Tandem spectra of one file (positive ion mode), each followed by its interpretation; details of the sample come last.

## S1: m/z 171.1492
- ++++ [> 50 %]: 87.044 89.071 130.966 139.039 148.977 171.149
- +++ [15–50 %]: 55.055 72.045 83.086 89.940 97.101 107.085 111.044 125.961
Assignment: Ion formula C9H19N2O+; adduct and structure open. A better scan would help confirm this. It comes off at 1.0 min.

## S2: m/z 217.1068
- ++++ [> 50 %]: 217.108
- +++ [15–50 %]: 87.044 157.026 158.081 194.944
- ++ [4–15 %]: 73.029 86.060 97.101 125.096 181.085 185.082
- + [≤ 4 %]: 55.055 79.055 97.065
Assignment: Ion formula probably C10H17O5+. A better scan would help confirm this. It comes off at 1.0 min.

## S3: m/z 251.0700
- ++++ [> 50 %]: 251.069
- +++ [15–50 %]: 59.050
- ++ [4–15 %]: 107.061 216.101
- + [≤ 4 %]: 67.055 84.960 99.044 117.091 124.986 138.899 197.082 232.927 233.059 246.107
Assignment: Losses from the precursor: H2O to 233.059. Fragments with one fitting formula: 67.055 C5H7+, 59.050 C3H7O+. Candidate ion formulas, none certain: C11H12ClN4O+ (score 0.08, explains 63%). It comes off at 1.0 min.

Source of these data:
Species: Homo sapiens
Acquired on: Q Exactive
Run type: standard
Extract: ethanol-water (9:1)
Method: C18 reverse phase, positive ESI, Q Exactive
Keywords: SEED, untargeted metabolomics, fecal
Accession: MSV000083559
